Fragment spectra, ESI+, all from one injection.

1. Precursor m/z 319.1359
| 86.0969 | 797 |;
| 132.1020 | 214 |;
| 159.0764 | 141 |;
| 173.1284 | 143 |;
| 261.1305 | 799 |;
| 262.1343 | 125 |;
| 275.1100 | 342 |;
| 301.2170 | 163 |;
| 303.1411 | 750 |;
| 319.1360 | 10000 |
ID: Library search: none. Ranked ion formulas (unconfirmed): C10H19N6O6+ 0.13. Small ions: 159.0764 C6H11N2O3+, 132.1020 C6H14NO2+, 86.0969 C5H12N+. Possible markers: 86.0969 (leucine or isoleucine immonium). Retention time: 1.0 min.

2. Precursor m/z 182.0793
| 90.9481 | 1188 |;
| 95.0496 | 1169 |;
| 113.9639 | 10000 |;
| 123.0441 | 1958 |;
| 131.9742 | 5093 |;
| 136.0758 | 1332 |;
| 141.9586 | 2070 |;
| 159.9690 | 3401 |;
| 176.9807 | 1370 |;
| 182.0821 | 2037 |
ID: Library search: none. Formula: undetermined. Small ions: 123.0441 C7H7O2+. Retention time: 0.8 min.

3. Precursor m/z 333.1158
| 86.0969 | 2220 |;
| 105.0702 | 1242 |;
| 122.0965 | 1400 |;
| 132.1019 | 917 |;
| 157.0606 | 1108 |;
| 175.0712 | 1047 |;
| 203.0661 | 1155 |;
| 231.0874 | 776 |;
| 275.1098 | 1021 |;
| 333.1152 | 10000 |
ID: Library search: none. Formula: undetermined. Small ions: 157.0606 C6H9N2O3+, 122.0965 C8H12N+, 105.0702 C8H9+, 86.0969 C5H12N+. Possible markers: 86.0969 (leucine or isoleucine immonium). Retention time: 0.9 min.

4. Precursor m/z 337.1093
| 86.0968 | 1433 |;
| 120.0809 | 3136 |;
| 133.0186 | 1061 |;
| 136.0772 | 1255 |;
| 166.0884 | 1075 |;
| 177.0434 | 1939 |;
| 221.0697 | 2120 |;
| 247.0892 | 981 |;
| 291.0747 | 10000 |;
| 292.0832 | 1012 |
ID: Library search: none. Formula: undetermined. Small ions: 120.0809 C8H10N+, 86.0968 C5H12N+. Possible markers: 120.0809 (phenylalanine immonium). Retention time: 1.1 min.

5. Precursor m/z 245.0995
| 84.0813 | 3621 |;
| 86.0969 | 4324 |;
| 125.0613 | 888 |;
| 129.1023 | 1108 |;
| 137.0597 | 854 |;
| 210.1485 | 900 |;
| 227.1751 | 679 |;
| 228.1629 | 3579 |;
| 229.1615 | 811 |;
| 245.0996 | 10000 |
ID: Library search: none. Formula: undetermined. Small ions: 129.1023 C6H13N2O+, 86.0969 C5H12N+, 84.0813 C5H10N+. Possible markers: 86.0969 (leucine or isoleucine immonium), 84.0813 (lysine or pipecolate immonium). Retention time: 0.9 min.

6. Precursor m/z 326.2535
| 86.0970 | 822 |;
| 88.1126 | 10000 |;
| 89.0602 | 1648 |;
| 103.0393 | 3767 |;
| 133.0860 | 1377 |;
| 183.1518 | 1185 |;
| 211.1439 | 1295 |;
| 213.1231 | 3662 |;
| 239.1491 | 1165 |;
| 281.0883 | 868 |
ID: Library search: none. Formula: undetermined. Small ions: 103.0393 C4H7O3+, 89.0602 C4H9O2+, 88.1126 C5H14N+, 86.0970 C5H12N+. Possible markers: 89.0602 (polyethylene glycol unit). Retention time: 0.9 min.

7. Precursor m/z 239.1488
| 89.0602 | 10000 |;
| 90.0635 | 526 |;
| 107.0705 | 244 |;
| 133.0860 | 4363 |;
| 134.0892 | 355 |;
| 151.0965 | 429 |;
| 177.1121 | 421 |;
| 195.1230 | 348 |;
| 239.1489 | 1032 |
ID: Likely pentaethylene glycol, OCCOCCOCCOCCOCCO or a close isomer (C10H22O6, [M+H]+). Retention time: 1.1 min.
Possible structures for C10H22O6 [M+H]+ (probability): pentaethylene glycol, OCCOCCOCCOCCOCCO: 0.42; none of these: 0.58
Assigned peaks: 239.1489 = C10H23O6+ precursor; 177.1121 = C8H17O4+ (C2H6O2 lost); 151.0965 = C6H15O4+ (C4H8O2 lost); 133.0860 = C6H13O3+; 89.0602 = C4H9O2+

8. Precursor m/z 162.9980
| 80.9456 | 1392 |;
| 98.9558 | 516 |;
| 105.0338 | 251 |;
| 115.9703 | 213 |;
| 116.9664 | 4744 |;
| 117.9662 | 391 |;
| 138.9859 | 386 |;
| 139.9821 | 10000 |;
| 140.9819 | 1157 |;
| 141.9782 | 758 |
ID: Reads as inorganic or metal-containing ion. Retention time: 0.9 min.

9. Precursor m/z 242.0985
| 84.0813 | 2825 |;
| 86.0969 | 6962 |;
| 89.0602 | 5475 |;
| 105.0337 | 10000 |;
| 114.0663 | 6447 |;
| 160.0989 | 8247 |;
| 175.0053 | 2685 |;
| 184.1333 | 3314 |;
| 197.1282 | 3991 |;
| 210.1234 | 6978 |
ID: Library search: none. Formula: undetermined. Small ions: 89.0602 C4H9O2+, 86.0969 C5H12N+, 84.0813 C5H10N+. Possible markers: 89.0602 (polyethylene glycol unit), 86.0969 (leucine or isoleucine immonium), 84.0813 (lysine or pipecolate immonium). Retention time: 0.9 min.

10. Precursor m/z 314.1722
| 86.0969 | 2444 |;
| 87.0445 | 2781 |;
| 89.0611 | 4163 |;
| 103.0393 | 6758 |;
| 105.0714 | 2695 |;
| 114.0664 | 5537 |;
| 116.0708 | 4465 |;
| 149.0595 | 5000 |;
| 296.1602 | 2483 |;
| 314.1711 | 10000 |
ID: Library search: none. Formula: undetermined. Small ions: 116.0708 C5H10NO2+, 114.0664 C4H8N3O+, 103.0393 C4H7O3+, 87.0445 C4H7O2+, 86.0969 C5H12N+. Possible markers: 86.0969 (leucine or isoleucine immonium). Retention time: 0.9 min.

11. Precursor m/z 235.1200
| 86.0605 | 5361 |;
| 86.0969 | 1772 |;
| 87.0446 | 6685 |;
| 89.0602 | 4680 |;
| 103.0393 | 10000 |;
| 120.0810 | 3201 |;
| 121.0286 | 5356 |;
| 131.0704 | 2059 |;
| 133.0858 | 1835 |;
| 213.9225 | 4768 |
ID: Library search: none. Formula: undetermined. Small ions: 120.0810 C8H10N+, 89.0602 C4H9O2+, 87.0446 C4H7O2+, 86.0969 C5H12N+, 86.0605 C4H8NO+. Possible markers: 120.0810 (phenylalanine immonium), 89.0602 (polyethylene glycol unit), 86.0969 (leucine or isoleucine immonium). Retention time: 0.8 min.

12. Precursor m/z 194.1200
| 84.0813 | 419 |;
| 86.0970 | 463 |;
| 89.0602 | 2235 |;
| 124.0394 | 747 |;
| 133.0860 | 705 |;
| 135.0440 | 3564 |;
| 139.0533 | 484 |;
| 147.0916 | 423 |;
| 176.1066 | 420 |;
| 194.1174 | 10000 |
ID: Ion C11H16NO2+, likely [M+H]+ of C11H15NO2; structure open. Retention time: 0.9 min.
Assigned peaks: 194.1174 = C11H16NO2+ precursor; 176.1066 = C11H14NO+ (H2O lost); 135.0440 = C8H7O2+ (C3H9N lost); 124.0394 = C6H6NO2+ (C5H10 lost); 86.0970 = C5H12N+; 84.0813 = C5H10N+

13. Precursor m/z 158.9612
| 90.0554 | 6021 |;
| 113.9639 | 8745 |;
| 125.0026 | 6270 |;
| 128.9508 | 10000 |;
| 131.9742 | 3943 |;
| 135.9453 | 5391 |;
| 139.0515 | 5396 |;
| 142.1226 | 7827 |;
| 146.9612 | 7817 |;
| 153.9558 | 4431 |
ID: Reads as inorganic or metal-containing ion. Retention time: 0.9 min.

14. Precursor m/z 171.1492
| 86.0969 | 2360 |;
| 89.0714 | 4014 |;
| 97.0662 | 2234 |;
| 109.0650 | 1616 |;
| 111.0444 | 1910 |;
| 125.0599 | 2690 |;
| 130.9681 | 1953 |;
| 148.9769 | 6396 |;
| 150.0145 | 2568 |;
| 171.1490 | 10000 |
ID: Ion formula probably C9H19N2O+. This ion alone may not settle the call. Retention time: 1.0 min.

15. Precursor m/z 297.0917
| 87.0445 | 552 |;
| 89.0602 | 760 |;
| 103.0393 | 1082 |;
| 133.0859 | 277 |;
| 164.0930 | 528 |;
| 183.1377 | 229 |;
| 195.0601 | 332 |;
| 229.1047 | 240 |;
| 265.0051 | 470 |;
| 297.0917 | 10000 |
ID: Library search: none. Formula: undetermined. Small ions: 103.0393 C4H7O3+, 89.0602 C4H9O2+, 87.0445 C4H7O2+. Possible markers: 89.0602 (polyethylene glycol unit). Retention time: 1.0 min.

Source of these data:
Sample origin: Homo sapiens
Mass spectrometer: Q Exactive
Preparation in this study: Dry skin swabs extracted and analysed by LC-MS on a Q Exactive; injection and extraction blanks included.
Clinical group: post rupture
Time: 18 days since placement
Material: skin swab, left hip (dry swab)
Study: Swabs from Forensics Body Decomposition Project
